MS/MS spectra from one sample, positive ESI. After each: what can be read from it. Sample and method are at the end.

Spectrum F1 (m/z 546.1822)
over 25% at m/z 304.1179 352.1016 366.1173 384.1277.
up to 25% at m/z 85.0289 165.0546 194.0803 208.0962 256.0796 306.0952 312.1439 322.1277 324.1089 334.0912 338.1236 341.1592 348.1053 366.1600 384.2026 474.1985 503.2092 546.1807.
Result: Neutral losses: C6H12O6 to 366.1173. Tentative formulas, best first: C23H32NO14+ (score 0.88, explains 95%); C24H36NO9S2+ (score 0.09, explains 100%). Under C23H32NO14+: main product ions: 474.1985 C21H32NO11+, 384.2026 C19H30NO7+, 384.1277 C17H22NO9+, 366.1173 C17H20NO8+, 352.1016 C16H18NO8+, 338.1236 C16H20NO7+, 334.0912 C16H16NO7+, 322.1277 C16H20NO6+, 312.1439 C15H22NO6+, 304.1179 C16H18NO5+, 165.0546 C9H9O3+, 85.0289 C4H5O2+. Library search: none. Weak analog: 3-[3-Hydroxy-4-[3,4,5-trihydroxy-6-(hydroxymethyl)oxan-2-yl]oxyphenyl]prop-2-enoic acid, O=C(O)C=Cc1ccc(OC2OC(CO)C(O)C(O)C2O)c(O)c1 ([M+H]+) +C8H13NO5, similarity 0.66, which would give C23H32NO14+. RT 116 s.

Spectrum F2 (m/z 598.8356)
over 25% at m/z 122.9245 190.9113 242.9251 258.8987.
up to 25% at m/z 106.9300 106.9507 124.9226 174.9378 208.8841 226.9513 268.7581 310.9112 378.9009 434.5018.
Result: Reads as inorganic or metal-containing ion. RT 107 s.

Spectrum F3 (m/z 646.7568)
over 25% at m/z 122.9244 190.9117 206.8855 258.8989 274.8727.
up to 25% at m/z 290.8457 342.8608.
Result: Reads as inorganic or metal-containing ion. RT 108 s.

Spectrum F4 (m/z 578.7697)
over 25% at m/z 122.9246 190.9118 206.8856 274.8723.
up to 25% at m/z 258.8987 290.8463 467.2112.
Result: Reads as inorganic or metal-containing ion. RT 108 s.

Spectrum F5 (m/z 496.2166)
over 25% at m/z 264.1227 [C14H18NO4+] 334.1641 [C18H24NO5+ (C6H10O5 lost)] 496.2175 [precursor].
up to 25% at m/z 233.1046 [C13H15NO3+•] 265.1306 [C14H19NO4+•] 302.1392 [C17H20NO4+ (C7H14O6 lost)] 334.0625.
Result: Best ion formula, uncertain: C24H34NO10+. A better scan would help confirm this. RT 117 s.

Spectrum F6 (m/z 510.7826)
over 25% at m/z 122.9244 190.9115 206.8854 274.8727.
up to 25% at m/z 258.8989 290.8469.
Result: Reads as inorganic or metal-containing ion. RT 108 s.

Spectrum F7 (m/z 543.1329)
over 25% at m/z 543.1312 [precursor].
up to 25% at m/z 219.0071 261.0162 277.0001 363.0483 381.0806 [C15H18NaO10+ (C6H10O5 lost)] 423.0692.
Result: Best ion formula, uncertain: C21H28NaO15+. A better scan would help confirm this. RT 110 s.

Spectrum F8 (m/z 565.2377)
over 25% at m/z 367.1637 385.1759 [C21H25N2O5+ (C6H12O6 lost)] 529.2170 [C27H33N2O9+ (2 H2O lost)] 547.2278 [C27H35N2O10+ (H2O lost)] 565.2430 [precursor].
up to 25% at m/z 144.0794 156.9583 160.0756 [C10H10NO+] 165.0546 [C9H9O3+] 265.0967 [C16H13N2O2+] 265.1336 [C17H17N2O+] 283.1076 [C16H15N2O3+] 297.1221 [C17H17N2O3+] 299.1372 315.1319 335.1377 [C17H21NO6+•] 349.1555 353.1481 407.9642 461.3185 490.3494 500.3496.
Result: Best ion formula, uncertain: C27H37N2O11+. RT 121 s.

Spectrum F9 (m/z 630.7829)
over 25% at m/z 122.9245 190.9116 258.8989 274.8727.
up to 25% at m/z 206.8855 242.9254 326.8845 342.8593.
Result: Reads as inorganic or metal-containing ion. RT 107 s.

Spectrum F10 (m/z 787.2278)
over 25% at m/z 317.0649 [C16H13O7+].
up to 25% at m/z 71.0497 [C4H7O+] 85.0289 [C4H5O2+] 129.0546 [C6H9O3+] 479.1180 [C22H23O12+].
Result: Tentatively COc1cc(-c2oc3cc(OC4OC(COC5OC(C)C(O)C(O)C5O)C(O)C(O)C4O)cc(O)c3c(=O)c2OC2OC(CO)C(O)C(O)C2O)ccc1O or a related isomer (C34H42O21, [M+H]+). Likely class: Flavonoids. RT 120 s.
Possible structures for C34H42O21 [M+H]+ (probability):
- COc1cc(-c2oc3cc(OC4OC(CO)C(O)C(O)C4O)cc(O)c3c(=O)c2OC2OC(COC3OC(C)C(O)C(O)C3O)C(O)C(O)C2O)ccc1O: 0.12
- COc1cc(-c2oc3cc(OC4OC(CO)C(O)C(O)C4O)cc(O)c3c(=O)c2OC2OC(CO)C(O)C(O)C2OC2OC(C)C(O)C(O)C2O)ccc1O: 0.06
- COc1cc(-c2oc3cc(OC4OC(COC5OC(C)C(O)C(O)C5O)C(O)C(O)C4O)cc(O)c3c(=O)c2OC2OC(CO)C(O)C(O)C2O)ccc1O: 0.05
- COc1ccc(-c2oc3cc(OC4OC(CO)C(O)C(O)C4O)cc(O)c3c(=O)c2OC2OC(COC3OC(C)C(O)C(O)C3O)C(O)C(O)C2O)cc1O: 0.05
- none of these: 0.72

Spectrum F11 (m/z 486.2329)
over 25% at m/z 165.0544 [C9H9O3+] 292.1536 [C16H22NO4+ (C7H14O6 lost)] 324.1799 [C17H26NO5+ (C6H10O5 lost)] 486.2325 [precursor].
up to 25% at m/z 72.0450 [C3H6NO+] 74.0606 [C3H8NO+] 85.0290 [C4H5O2+] 97.0285 118.0863 [C5H12NO2+] 127.0386 [C6H7O3+] 142.1225 [C8H16NO+] 145.0495 [C6H9O4+] 151.0390 [C8H7O3+] 165.0909 [C10H13O2+] 167.0705 175.1105 179.0709 183.0650 185.0950 203.1059 [C13H15O2+] 222.1127 [C12H16NO3+] 222.1485 [C13H20NO2+] 231.1008 [C14H15O3+] 245.1169 254.1381 [C13H20NO4+] 274.1425 304.1745 [C14H26NO6+ (C9H10O4 lost)] 306.1700 [C17H24NO4+ (C6H12O6 lost)].
Result: Likely formula C23H35NO10 ([M+H]+, ion C23H36NO10+). RT 118 s.

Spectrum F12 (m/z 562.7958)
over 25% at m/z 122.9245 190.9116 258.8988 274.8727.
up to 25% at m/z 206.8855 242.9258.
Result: Reads as inorganic or metal-containing ion. RT 107 s.

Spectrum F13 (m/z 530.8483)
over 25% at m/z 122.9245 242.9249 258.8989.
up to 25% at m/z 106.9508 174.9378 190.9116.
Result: Reads as inorganic or metal-containing ion. RT 107 s.

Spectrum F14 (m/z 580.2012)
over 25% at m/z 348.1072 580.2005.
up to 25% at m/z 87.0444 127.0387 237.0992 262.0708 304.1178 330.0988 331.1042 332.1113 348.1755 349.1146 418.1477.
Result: Neutral losses: C6H10O5 to 418.1477. Tentative formulas, best first: C27H34NO13+ (score 0.53, explains 83%). Under C27H34NO13+: peaks explained: 349.1146 C14H21O10+, 348.1072 C17H18NO7+, 331.1042 C14H19O9+, 304.1178 C16H18NO5+, 262.0708 C13H12NO5+, 87.0444 C4H7O2+. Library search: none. RT 117 s.

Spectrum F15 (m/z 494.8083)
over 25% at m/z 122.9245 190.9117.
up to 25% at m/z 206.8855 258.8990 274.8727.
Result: Reads as inorganic or metal-containing ion. RT 107 s.

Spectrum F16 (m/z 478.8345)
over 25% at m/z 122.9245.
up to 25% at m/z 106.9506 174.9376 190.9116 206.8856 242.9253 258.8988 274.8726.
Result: Reads as inorganic or metal-containing ion. RT 108 s.

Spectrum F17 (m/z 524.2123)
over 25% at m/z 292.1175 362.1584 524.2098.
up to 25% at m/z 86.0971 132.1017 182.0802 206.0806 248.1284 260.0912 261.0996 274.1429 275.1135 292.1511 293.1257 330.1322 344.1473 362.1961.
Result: Neutral losses: C6H10O5 to 362.1584. Tentative formulas, best first: C25H34NO11+ (score 0.81, explains 97%). Under C25H34NO11+: fragment formulas: 362.1961 C20H28NO5+, 362.1584 C19H24NO6+, 292.1175 C15H18NO5+, 275.1135 C12H19O7+, 274.1429 C16H20NO3+, 260.0912 C14H14NO4+, 248.1284 C14H18NO3+, 206.0806 C11H12NO3+. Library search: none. RT 116 s.

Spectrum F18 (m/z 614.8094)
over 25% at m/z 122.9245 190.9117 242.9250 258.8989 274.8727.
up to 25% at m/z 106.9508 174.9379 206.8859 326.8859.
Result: Reads as inorganic or metal-containing ion. RT 107 s.

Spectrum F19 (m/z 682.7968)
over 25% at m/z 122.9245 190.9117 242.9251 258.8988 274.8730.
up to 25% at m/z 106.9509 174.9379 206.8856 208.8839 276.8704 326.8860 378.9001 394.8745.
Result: Reads as inorganic or metal-containing ion. RT 107 s.

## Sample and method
Source: Catharanthus roseus
Instrument: Orbitrap Fusion
This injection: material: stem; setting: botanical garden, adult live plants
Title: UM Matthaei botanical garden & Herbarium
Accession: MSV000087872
